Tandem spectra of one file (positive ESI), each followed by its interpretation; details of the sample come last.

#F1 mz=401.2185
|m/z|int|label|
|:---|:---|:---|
|70.068|138||
|159.091|77||
|169.133|999|C9H17N2O+|
|170.138|134||
|188.070|438|C11H10NO2+|
|197.128|181|C10H17N2O2+|
|205.098|257|C11H13N2O2+ loss of C10H16N2O2|
|304.164|155||
|384.237|342||
|385.241|103||
ID: [M+H]+ of C21H28N4O4; a weak lead is CC(C)C(NC(=O)C1CCCN1)C(=O)NC(Cc1c[nH]c2ccccc12)C(=O)O or something close to it. Likely class: Carboxylic acids and derivatives. tR 3.7 min.
Chance of each structure for C21H28N4O4 [M+H]+: CC(C)C(NC(=O)C1CCCN1)C(=O)NC(Cc1c[nH]c2ccccc12)C(=O)O 0.61; not listed 0.39

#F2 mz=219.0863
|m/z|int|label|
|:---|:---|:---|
|68.999|97||
|69.072|52||
|87.008|999|C3H3O3+ loss of C6H12O3|
|87.082|106||
|97.066|54||
|105.020|77||
|115.073|123||
ID: Ion formula probably C9H15O6+. tR 3.7 min.

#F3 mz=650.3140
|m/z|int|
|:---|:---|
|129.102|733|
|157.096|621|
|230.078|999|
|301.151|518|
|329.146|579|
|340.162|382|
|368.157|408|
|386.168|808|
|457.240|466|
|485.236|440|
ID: By mass alone: 129.102 C6H13N2O+. No confident formula. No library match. tR 3.8 min.

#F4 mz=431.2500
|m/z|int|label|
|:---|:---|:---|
|86.097|999|C5H12N+|
|87.100|112||
|112.038|50||
|165.091|293|C10H13O2+|
|189.124|198|C8H17N2O3+|
|197.129|129|C10H17N2O2+|
|199.180|155|C11H23N2O+|
|225.123|415|C11H17N2O3+|
|226.126|67||
|243.133|144||
ID: Ion formula probably C19H35N4O7+. tR 3.8 min.

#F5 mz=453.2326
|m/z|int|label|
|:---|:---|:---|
|86.097|70|C5H12N+|
|237.120|109|C7H17N4O5+|
|283.126|119||
|350.206|365||
|351.206|82||
|396.209|151|C17H31N3NaO6+ loss of C2H3NO|
|423.221|60|C18H32N4NaO6+ loss of CH2O|
|435.221|172|C19H32N4NaO6+ loss of H2O|
|436.225|69||
|453.232|999|precursor|
ID: Ion formula probably C19H34N4NaO7+. tR 3.8 min.

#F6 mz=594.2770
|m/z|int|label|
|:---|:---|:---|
|120.081|999|C8H10N+|
|121.084|93||
|169.061|145|C7H9N2O3+|
|177.102|202|C10H13N2O+|
|261.145|235|C11H21N2O5+|
|288.135|93|C15H18N3O3+|
|306.145|379|C15H20N3O4+|
|307.149|93||
|334.140|427|C16H20N3O5+|
|335.142|92||
ID: [M+H]+ of C27H39N5O10; a weak lead is CC(C)CC(NC(=O)C(CCC(=O)O)NC(=O)C(CCC(=O)O)NC(=O)CNC(=O)C(N)Cc1ccccc1)C(=O)O or something close to it. Likely class: Polypeptides. tR 3.9 min.

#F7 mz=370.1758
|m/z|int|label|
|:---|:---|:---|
|120.081|999|C8H10N+|
|121.085|114||
|133.101|136|C10H13+|
|135.080|65|C9H11O+|
|137.095|121|C7H11N3+•|
|149.131|58||
|166.085|42||
|177.102|310|C10H13N2O+ loss of C10H11NO3|
|178.104|44||
|191.144|66|C13H19O+ loss of C7H5N3O3|
ID: Likely Phe-Gly-Phe, NC(Cc1ccccc1)C(=O)NCC(=O)NC(Cc1ccccc1)C(=O)O or a close isomer (C20H23N3O4, [M+H]+). tR 4.0 min.
Chance of each structure for C20H23N3O4 [M+H]+: Phe-Gly-Phe, NC(Cc1ccccc1)C(=O)NCC(=O)NC(Cc1ccccc1)C(=O)O 0.71; not listed 0.29

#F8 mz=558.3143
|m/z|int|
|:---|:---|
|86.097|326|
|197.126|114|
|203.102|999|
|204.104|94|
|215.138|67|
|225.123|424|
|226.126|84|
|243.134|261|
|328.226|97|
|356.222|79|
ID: By mass alone: 86.097 C5H12N+. No confident formula. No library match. tR 4.0 min.

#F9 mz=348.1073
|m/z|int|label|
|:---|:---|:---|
|95.014|168|C5H3O2+|
|103.055|221||
|120.079|219||
|128.033|166||
|130.066|540|C9H8N+|
|131.049|190|C9H7O+|
|230.080|999|C13H12NO3+ loss of C4H6O4|
|256.094|162||
|274.106|153|C15H16NO4+ loss of C2H2O3|
|276.086|193|C14H14NO5+ loss of C3H4O2|
ID: Ion formula probably C17H18NO7+. tR 4.0 min.

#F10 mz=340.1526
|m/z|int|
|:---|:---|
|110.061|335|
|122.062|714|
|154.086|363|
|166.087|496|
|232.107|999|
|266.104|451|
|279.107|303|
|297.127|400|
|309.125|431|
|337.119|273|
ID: By mass alone: 166.087 C9H12NO2+, 154.086 C8H12NO2+. No confident formula. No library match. tR 4.3 min.

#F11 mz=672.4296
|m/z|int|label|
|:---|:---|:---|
|86.097|171|C5H12N+|
|129.102|339|C6H13N2O+|
|186.123|371|C8H16N3O2+|
|225.124|316|C11H17N2O3+|
|243.134|367|C11H19N2O4+|
|260.197|206|C12H26N3O3+|
|317.218|391|C14H29N4O4+|
|356.218|211||
|430.304|136||
|672.430|999|precursor|
ID: Ion formula probably C31H58N7O9+. tR 4.3 min.
Chance of each structure for C31H57N7O9 [M+H]+: CC(C)CC(N)C(=O)NC(CCC(=O)O)C(=O)NC(CC(C)C)C(=O)NC(CC(C)C)C(=O)NC(CCCCN)C(=O)NCC(=O)O 0.23; not listed 0.77

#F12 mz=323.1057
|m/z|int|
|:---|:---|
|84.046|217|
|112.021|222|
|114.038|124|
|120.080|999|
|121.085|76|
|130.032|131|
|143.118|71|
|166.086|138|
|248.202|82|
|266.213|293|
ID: Formula candidates: C15H19N2O4S+ (58% of fragment height). Top candidate: [M+H]+ of C15H18N2O4S. Under C15H19N2O4S+: main product ions: 166.086 C9H12NO2+, 143.118 C7H15N2O+, 130.032 C5H8NOS+, 120.080 C8H10N+, 112.021 C5H6NS+. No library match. tR 4.6 min.

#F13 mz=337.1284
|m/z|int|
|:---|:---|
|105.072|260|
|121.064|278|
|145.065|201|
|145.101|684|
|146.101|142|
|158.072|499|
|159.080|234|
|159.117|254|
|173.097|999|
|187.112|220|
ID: By mass alone: 159.117 C12H15+, 145.101 C11H13+. No confident formula. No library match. tR 4.7 min.

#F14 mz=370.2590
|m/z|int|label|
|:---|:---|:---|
|88.040|61|C3H6NO2+|
|222.151|196||
|246.187|159||
|264.195|999|C16H26NO2+ loss of C4H10O3|
|265.200|220||
|282.170|123|C15H24NO4+ loss of C5H12O|
|306.207|56|C18H28NO3+ loss of C2H8O2|
|310.237|259|C18H32NO3+ loss of C2H4O2|
|324.216|373|C18H30NO4+ loss of C2H6O|
|370.259|792|precursor|
ID: Ion formula probably C20H36NO5+. tR 4.8 min.

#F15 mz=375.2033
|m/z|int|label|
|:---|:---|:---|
|122.072|78|C6H8N3+|
|150.066|91|C7H8N3O+|
|176.043|57||
|193.072|999|C8H9N4O2+ loss of C11H18O2|
|194.076|61||
|205.072|602|C9H9N4O2+ loss of C10H18O2|
|206.072|72|C13H8N3+ loss of C6H19NO4|
|219.089|60||
|245.103|124|C12H13N4O2+ loss of C7H14O2|
|357.194|214|C19H25N4O3+ loss of H2O|
ID: Ion formula probably C19H27N4O4+. tR 4.9 min.

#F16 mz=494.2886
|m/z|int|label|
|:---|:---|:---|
|86.098|43||
|104.107|226|C5H14NO+|
|125.000|37||
|184.073|999|C5H15NO4P+|
|185.075|42||
|258.112|26||
|297.163|24||
|476.276|48|C23H43NO7P+ loss of H2O|
|494.290|203|precursor|
ID: C23H45NO8P+; most likely C23H44NO8P as [M+H]+. No structure assigned. Likely class: Glycerophospholipids. tR 5.0 min.

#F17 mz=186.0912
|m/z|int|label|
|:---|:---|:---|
|91.053|122|C7H7+ loss of C5H5NO|
|117.057|196|C8H7N+•|
|118.065|999|C8H8N+ loss of C4H4O|
|129.071|74||
|130.066|226|C9H8N+ loss of C3H4O|
|142.067|100||
|143.072|557|C10H9N+•|
|158.096|107|C11H12N+ loss of CO|
|167.074|100||
|168.079|76||
ID: Tentatively N-(2-ethynylphenyl)cyclopropanecarboxamide, C#Cc1ccccc1NC(=O)C1CC1 (C12H11NO, [M+H]+). tR 5.1 min.
Chance of each structure for C12H11NO [M+H]+: N-(2-ethynylphenyl)cyclopropanecarboxamide, C#Cc1ccccc1NC(=O)C1CC1 0.51; N-(2-ethynylphenyl)but-2-enamide, C#Cc1ccccc1NC(=O)C=CC 0.09; not listed 0.40

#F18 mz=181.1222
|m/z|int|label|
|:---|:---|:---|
|91.054|290|C7H7+ loss of C4H10O2|
|93.070|493|C7H9+ loss of C4H8O2|
|105.071|375|C8H9+ loss of C3H8O2|
|107.087|924||
|121.102|342|C9H13+ loss of C2H4O2|
|135.116|999|C10H15+ loss of CH2O2|
|139.077|294||
|145.101|339|C11H13+ loss of 2 H2O|
|163.112|491|C11H15O+ loss of H2O|
|181.122|579|precursor|
ID: Likely Dihydroactinidiolide, CC1(C)CCCC2(C)OC(=O)C=C12 (C11H16O2, [M+H]+). tR 5.2 min.
Chance of each structure for C11H16O2 [M+H]+: Dihydroactinidiolide, CC1(C)CCCC2(C)OC(=O)C=C12 0.80; not listed 0.20

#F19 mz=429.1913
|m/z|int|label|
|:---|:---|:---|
|105.070|73|C8H9+|
|133.065|999|C9H9O+|
|134.068|152||
|137.092|44||
|164.082|36||
|165.091|473|C10H13O2+|
|166.094|44||
|250.182|39||
|427.274|34||
ID: Ion formula probably C24H29O7+. Another ion of the same compound would help confirm this. tR 5.5 min.

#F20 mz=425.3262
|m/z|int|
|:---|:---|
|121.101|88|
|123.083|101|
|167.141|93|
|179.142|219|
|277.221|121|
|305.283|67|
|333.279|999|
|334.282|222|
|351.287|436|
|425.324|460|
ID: By mass alone: 121.101 C9H13+. No confident formula. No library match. tR 8.7 min.

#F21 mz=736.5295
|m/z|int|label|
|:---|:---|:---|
|184.074|152||
|304.263|999|C20H34NO+|
|305.266|212||
|306.268|36||
|335.258|516|C21H35O3+|
|336.261|91||
|591.538|73||
|592.537|310||
|593.540|77||
|736.533|883|precursor|
ID: Tentatively the lipid HexCer 34:2;O3 (C40H75NO9, [M+Na]+). This scan alone may not settle the call. tR 10.0 min.

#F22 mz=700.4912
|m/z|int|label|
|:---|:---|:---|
|95.086|76|C7H11+|
|184.072|336|C9H12O4+•|
|225.221|58|C15H29O+|
|304.264|94|C20H34NO+|
|339.289|479|C21H39O3+|
|340.296|79||
|364.259|97||
|559.472|999|C36H63O4+ loss of C2H8NO4P|
|560.476|499||
|561.500|56||
ID: Ion formula probably C38H71NO8P+. This scan alone may not settle the call. tR 10.3 min.

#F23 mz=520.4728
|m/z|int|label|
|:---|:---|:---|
|165.089|41||
|270.310|45||
|320.331|88|C22H42N+|
|322.310|55|C21H40NO+ loss of C12H22O2|
|458.472|69|C32H60N+ loss of CH2O3|
|474.467|43|C32H60NO+ loss of CH2O2|
|502.461|757|C33H60NO2+ loss of H2O|
|503.468|216|C33H61NO2+•|
|504.475|47||
|520.473|999|precursor|
ID: C33H62NO3+; most likely C33H61NO3 as [M+H]+. No structure assigned. tR 10.4 min.

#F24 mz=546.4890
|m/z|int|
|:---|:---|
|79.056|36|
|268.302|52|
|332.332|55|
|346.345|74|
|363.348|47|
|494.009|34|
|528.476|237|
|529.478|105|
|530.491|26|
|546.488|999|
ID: Ion formula probably C35H64NO3+. tR 10.7 min.

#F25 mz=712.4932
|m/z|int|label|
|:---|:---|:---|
|280.264|642|C18H34NO+|
|281.268|150||
|304.263|999|C20H34NO+|
|305.266|208||
|307.265|135||
|311.258|471|C19H35O3+|
|312.259|103||
|335.259|312|C21H35O3+|
|573.486|544|C37H65O4+ loss of C2H6NO4P|
|574.492|170||
ID: Ion formula probably C39H71NO8P+. tR 10.7 min.
Chance of each structure for C39H70NO8P [M+H]+: CCC=CCC=CCC=CCCCCCCCC(=O)NCCOP(=O)(O)OCC(O)COC(=O)CCCCCCCC=CCCCCCC 0.07; not listed 0.93

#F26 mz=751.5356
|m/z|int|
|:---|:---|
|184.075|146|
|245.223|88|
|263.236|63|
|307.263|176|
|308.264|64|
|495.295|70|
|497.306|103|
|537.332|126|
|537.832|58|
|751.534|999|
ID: No confident formula. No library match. tR 11.1 min.

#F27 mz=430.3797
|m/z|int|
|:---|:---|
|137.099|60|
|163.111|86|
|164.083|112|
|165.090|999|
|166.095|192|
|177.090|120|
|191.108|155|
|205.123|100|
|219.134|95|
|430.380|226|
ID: Formula candidates: C27H48N3O+ (37% of fragment height). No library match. tR 11.4 min.

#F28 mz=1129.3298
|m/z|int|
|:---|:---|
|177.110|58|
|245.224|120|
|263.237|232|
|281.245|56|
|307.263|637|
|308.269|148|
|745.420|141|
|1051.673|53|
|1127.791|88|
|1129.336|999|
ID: No confident formula. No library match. tR 11.9 min.

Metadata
Source given for the study: food metagenome
Instrument: maXis
Extract: ethanol
Material: food and beverage
Method: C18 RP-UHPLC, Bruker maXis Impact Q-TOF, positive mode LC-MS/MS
Title: Global Foodomics dataset 3500
Keywords: food
MassIVE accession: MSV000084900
